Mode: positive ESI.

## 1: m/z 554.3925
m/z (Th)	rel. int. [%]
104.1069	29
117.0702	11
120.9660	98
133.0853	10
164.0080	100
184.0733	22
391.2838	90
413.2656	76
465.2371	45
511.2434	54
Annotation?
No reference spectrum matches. Formula: undetermined. Fragments with one fitting formula: 117.0702 C9H9+, 104.1069 C5H14NO+. RT 1276 s.

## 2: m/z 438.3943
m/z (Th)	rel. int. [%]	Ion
95.0852	7	C7H11+
109.1010	9	C8H13+
111.1168	7	C8H15+
117.0691	7	C9H9+
135.1168	10	C10H15+
205.1941	8	C15H25+
257.2259	11
273.2210	20
367.3352	64	C27H43+ loss of H9NO3
385.3456	100	C27H45O+ loss of 2 H2O + NH3
Identity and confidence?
C27H52NO3+; most likely C27H48O3 as [M+NH4]+. No structure assigned. Likely class: Steroids and steroid derivatives. Confidence 0.78. RT 1291 s.
Possible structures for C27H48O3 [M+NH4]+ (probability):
  Cholestane-3,5,6-triol, CC(C)CCCC(C)C1CCC2C3CC(O)C4(O)CC(O)CCC4(C)C3CCC12C 0.07
  5beta-Cholestane-3beta,7alpha,25-triol, CC(CCCC(C)(C)O)C1CCC2C3C(O)CC4CC(O)CCC4(C)C3CCC12C 0.04
  5beta-cholestane-3alpha,7alpha,12alpha-triol, CC(C)CCCC(C)C1CCC2C3C(O)CC4CC(O)CCC4(C)C3CC(O)C12C 0.04
  not listed 0.85

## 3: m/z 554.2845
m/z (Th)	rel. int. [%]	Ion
163.9689	6
413.2805	13
465.2568	5	C20H43NaO8P+ loss of C6H3N
508.3138	10
511.2646	100	C24H43NNaO7P+•
537.4792	4
Best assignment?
Ion formula probably C26H46NNaO8P+. RT 1339 s.

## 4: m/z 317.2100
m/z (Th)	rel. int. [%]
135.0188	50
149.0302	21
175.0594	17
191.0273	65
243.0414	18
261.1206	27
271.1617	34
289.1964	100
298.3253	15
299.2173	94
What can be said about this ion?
Composition C20H29O3+; not identified further. This scan alone may not settle the call. Some main peaks are unassigned, so the spectrum may be mixed. RT 1304 s.

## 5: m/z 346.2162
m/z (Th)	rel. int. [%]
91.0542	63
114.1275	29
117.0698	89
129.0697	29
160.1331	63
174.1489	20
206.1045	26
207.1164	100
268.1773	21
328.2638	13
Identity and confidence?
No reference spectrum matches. Formula candidates: C16H32N3O3S+ 0.10. Fragments with one fitting formula: 129.0697 C10H9+, 117.0698 C9H9+, 114.1275 C7H16N+, 91.0542 C7H7+. RT 1338 s.

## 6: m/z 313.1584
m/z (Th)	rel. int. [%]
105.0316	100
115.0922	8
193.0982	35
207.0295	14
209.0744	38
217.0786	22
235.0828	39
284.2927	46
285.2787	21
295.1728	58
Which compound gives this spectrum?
Composition C23H21O+; not identified further. This scan alone may not settle the call. Some main peaks are unassigned, so the spectrum may be mixed. RT 1259 s.

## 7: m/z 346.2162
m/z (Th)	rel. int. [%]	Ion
91.0541	37	C7H7+
117.0697	67	C9H9+
129.0695	26	C10H9+
130.0729	6
131.0854	7	C10H11+
188.1642	8
202.1797	6
207.1163	100	C16H15+ loss of C8H13NO
208.1196	39
328.3208	6
Identity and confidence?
Ion formula probably C24H28NO+. Confidence 0.60. RT 1271 s.

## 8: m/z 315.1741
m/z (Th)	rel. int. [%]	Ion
91.0542	18	C7H7+
105.0698	11	C8H9+
117.0698	100	C9H9+ loss of C14H14O
129.0697	5	C10H9+ loss of C13H14O
197.0594	9
What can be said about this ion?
C23H23O+; most likely C23H22O as [M+H]+. No structure assigned. Confidence 0.71. RT 1205 s.
Possible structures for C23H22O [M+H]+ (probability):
  1,2,5-triphenylpent-4-en-1-ol, OC(c1ccccc1)C(CC=Cc1ccccc1)c1ccccc1 0.18
  1,2,5-triphenylpentan-3-one, O=C(CCc1ccccc1)C(Cc1ccccc1)c1ccccc1 0.04
  OC(CCC=Cc1ccccc1)(c1ccccc1)c1ccccc1 (in silico) 0.03
  not listed 0.75

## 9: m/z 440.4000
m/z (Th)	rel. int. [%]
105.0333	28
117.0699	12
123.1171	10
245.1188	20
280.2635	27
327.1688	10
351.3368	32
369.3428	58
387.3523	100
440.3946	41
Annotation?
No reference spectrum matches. Formula: undetermined. Fragments with one fitting formula: 123.1171 C9H15+, 117.0699 C9H9+. RT 1304 s.

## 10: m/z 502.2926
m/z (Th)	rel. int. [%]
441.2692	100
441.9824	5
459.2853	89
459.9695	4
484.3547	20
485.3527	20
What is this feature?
Composition C23H46NNaO7P+; not identified further. This scan alone may not settle the call. RT 1349 s.

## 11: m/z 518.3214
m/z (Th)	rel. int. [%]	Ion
146.9815	100	C2H5NaO4P+
257.2469	5	C16H33O2+
313.2730	77	C19H37O3+
459.2472	24	C21H41NaO7P+ loss of C3H9N
Annotation?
Tentatively the lipid LPC 16:0 (C24H50NO7P, [M+Na]+). Confidence 0.63. RT 1222 s.

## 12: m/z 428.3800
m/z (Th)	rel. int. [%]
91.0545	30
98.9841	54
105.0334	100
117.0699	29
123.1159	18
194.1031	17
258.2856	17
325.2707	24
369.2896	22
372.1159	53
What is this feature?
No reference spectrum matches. Formula: undetermined. Fragments with one fitting formula: 123.1159 C9H15+, 117.0699 C9H9+, 91.0545 C7H7+. RT 1347 s.

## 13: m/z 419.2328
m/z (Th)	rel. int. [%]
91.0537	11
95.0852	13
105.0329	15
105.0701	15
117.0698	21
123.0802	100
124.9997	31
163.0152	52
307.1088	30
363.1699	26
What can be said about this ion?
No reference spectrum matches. Formula candidates: C24H36O4P+ 0.11. Losses from the precursor: C4H8 to 363.1699. Fragments with one fitting formula: 117.0698 C9H9+, 105.0701 C8H9+, 95.0852 C7H11+, 91.0537 C7H7+. RT 1255 s.

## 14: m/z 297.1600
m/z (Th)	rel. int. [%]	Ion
141.0299	6
167.1657	5
181.1219	17	C11H17O2+ loss of C7H4N2
193.1107	14	C11H15NO2+•
205.1053	9
219.1123	100	C12H15N2O2+ loss of C6H6
219.9333	4
279.2846	22
Which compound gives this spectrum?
Ion formula probably C18H21N2O2+. Confidence 0.61. RT 1209 s.

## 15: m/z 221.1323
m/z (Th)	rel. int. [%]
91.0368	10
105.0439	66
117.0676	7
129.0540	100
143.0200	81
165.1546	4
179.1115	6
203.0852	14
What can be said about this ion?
Composition C17H17+; not identified further. This scan alone may not settle the call. Some main peaks are unassigned, so the spectrum may be mixed. RT 1256 s.

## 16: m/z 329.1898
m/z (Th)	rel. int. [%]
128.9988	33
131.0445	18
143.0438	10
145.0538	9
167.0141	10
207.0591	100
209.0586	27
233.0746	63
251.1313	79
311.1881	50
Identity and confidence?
Composition C24H25O+; not identified further. This scan alone may not settle the call. Some main peaks are unassigned, so the spectrum may be mixed. RT 1315 s.

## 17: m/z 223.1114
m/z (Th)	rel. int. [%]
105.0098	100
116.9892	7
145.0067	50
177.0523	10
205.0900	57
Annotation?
Composition C16H15O+; not identified further. This scan alone may not settle the call. Some main peaks are unassigned, so the spectrum may be mixed. RT 1292 s.

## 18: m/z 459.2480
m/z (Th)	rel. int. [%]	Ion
91.0541	2	C7H7+
105.0334	6	C7H5O+
105.0699	1	C8H9+
117.0698	5	C9H9+
131.0855	1	C10H11+
146.9816	28	C2H5NaO4P+
313.2732	20	C19H37O3+ loss of C2H4NaO4P
403.2051	2
415.2215	3
459.2476	100	C21H41NaO7P+ precursor
Best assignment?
Ion formula probably C21H41NaO7P+. This scan alone may not settle the call. Confidence 0.58. RT 1269 s.
Possible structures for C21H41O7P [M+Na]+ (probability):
  C=COP(=O)(O)OCC(O)COC(=O)CCCCCCCCCCCCCCC 0.14
  CCCCCCCCCCCCCCCC(=O)OCC(O)COP1(=O)OCCO1 (in silico) 0.05
  not listed 0.81

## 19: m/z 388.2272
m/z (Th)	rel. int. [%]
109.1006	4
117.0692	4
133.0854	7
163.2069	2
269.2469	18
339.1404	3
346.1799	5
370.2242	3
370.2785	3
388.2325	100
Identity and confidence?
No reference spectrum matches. Formula: undetermined. Losses from the precursor: C3H6 to 346.1799. Fragments with one fitting formula: 117.0692 C9H9+, 109.1006 C8H13+. RT 1240 s.

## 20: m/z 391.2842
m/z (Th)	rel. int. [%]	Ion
91.0542	39	C7H7+
93.0698	33	C7H9+
95.0855	26	C7H11+
105.0333	24	C7H5O+
107.0855	22	C8H11+
109.1011	26	C8H13+
121.1011	25	C9H13+
149.0230	100	C8H5O3+
193.1008	29	C15H13+ loss of C9H26O4
391.2805	20	C24H39O4+ precursor
Best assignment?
C24H39O4+; most likely C24H38O4 as [M+H]+. No structure assigned. Confidence 0.84. RT 1287 s.

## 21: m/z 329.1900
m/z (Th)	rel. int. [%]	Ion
105.0335	7	C7H5O+
105.0699	100	C8H9+
131.0853	15	C10H11+ loss of C14H14O
209.0958	45	C15H13O+ loss of C9H12
Which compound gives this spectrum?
C24H25O+; most likely C24H24O as [M+H]+. No structure assigned. Confidence 0.71. RT 1227 s.
Possible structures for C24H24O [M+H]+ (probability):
  CC(CC(CC(=O)c1ccccc1)c1ccccc1)c1ccccc1 (in silico) 0.15
  not listed 0.85

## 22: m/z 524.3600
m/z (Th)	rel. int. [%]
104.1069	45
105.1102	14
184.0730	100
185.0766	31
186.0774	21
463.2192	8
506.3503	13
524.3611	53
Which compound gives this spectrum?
Ion formula probably C26H53NO7P+. What was isolated is the M+2 isotope of that ion. Confidence 0.58. RT 1332 s.

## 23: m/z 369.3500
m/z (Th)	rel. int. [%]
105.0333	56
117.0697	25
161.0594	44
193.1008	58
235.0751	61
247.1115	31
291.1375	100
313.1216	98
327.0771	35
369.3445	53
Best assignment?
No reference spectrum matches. Formula: undetermined. Fragments with one fitting formula: 117.0697 C9H9+. RT 1220 s.

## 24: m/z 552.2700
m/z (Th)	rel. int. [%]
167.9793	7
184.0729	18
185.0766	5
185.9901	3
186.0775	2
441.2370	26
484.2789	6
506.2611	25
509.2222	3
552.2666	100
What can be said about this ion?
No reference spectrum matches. Formula candidates: C30H38N3O7+ 0.35. RT 1354 s.

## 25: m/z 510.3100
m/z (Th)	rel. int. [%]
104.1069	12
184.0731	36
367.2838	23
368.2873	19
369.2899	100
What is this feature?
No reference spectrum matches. Formula: undetermined. Losses from the precursor: C2H8NO4P to 369.2899. Fragments with one fitting formula: 104.1069 C5H14NO+. RT 1352 s.

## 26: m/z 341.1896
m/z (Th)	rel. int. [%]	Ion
91.0542	17	C7H7+
105.0334	100	C7H5O+
105.0698	65	C8H9+
117.0698	12	C9H9+
181.1009	11	C14H13+ loss of C11H12O
219.1165	16	C17H15+ loss of C8H10O
245.1320	12	C19H17+ loss of C6H8O
298.3101	22
323.1790	13	C25H23+ loss of H2O
341.1889	24	C25H25O+ precursor
What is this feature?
Ion formula probably C25H25O+. Confidence 0.78. RT 1310 s.

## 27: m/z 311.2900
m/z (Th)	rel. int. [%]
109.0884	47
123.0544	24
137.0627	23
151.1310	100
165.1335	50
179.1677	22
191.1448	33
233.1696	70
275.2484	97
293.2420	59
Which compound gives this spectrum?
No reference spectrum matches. Formula: undetermined. RT 1254 s.

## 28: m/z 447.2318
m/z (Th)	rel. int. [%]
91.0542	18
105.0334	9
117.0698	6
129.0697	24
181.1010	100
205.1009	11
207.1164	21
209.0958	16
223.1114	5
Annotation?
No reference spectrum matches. Formula candidates: C32H31O2+ 0.47; C20H35N2O9+ 0.09. Fragments with one fitting formula: 129.0697 C10H9+, 117.0698 C9H9+, 91.0542 C7H7+. RT 1181 s.

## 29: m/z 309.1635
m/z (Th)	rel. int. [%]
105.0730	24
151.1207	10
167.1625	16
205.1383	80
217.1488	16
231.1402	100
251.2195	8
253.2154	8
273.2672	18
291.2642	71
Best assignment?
Composition C24H21+; not identified further. This scan alone may not settle the call. Some main peaks are unassigned, so the spectrum may be mixed. RT 1187 s.

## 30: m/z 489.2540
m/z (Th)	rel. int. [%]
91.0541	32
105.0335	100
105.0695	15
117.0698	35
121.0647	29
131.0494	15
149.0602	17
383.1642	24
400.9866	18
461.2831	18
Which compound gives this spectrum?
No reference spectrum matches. Formula: undetermined. Fragments with one fitting formula: 117.0698 C9H9+, 105.0695 C8H9+, 91.0541 C7H7+. RT 1215 s.

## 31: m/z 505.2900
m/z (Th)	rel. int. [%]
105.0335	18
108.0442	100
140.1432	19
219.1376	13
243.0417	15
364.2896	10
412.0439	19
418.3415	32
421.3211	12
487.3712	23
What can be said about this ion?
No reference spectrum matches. Formula: undetermined. Fragments with one fitting formula: 140.1432 C9H18N+. RT 1211 s.

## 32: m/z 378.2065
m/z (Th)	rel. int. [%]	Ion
91.0542	30	C7H7+
105.0699	100	C8H9+
129.0697	53	C10H9+
131.0850	10	C10H11+
143.0855	38	C11H11+
179.0856	6	C14H11+ loss of C10H17NO3
221.1320	33	C17H17+ loss of C7H11NO3
350.3395	12
360.2803	5
Best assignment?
C24H28NO3+; most likely C24H24O3 as [M+NH4]+. No structure assigned. Confidence 0.71. RT 1247 s.

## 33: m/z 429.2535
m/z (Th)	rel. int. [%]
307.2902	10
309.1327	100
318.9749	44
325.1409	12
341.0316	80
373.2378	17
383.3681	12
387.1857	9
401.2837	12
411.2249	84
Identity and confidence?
Probably not a sample metabolite as such: magnesium adduct ion, MgC15H39N3O9+. This scan alone may not settle the call. Confidence 0.87. RT 1200 s.

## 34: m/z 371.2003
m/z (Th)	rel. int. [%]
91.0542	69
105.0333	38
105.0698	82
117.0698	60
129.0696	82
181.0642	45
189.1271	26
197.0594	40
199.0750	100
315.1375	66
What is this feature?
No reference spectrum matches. Formula candidates: C26H27O2+ 0.87; C18H31N2O4S+ 0.09. Under C26H27O2+: peaks explained: 315.1375 C22H19O2+, 199.0750 C13H11O2+, 197.0594 C13H9O2+, 189.1271 C13H17O+, 181.0642 C13H9O+, 129.0696 C10H9+, 117.0698 C9H9+, 105.0698 C8H9+, 105.0333 C7H5O+, 91.0542 C7H7+. Losses from the precursor: C4H8 to 315.1375. RT 1201 s.

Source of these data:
Source: Homo sapiens
MS platform: LTQ Orbitrap Velos
Time: 0 h
Method: lipidomics, positive mode, LC-MS/MS, LTQ Orbitrap Velos
Material: primary human airway epithelial cells
Extract: MPLEx chloroform/methanol, lipid phase
Treatment: icMERS-CoV infection
Title: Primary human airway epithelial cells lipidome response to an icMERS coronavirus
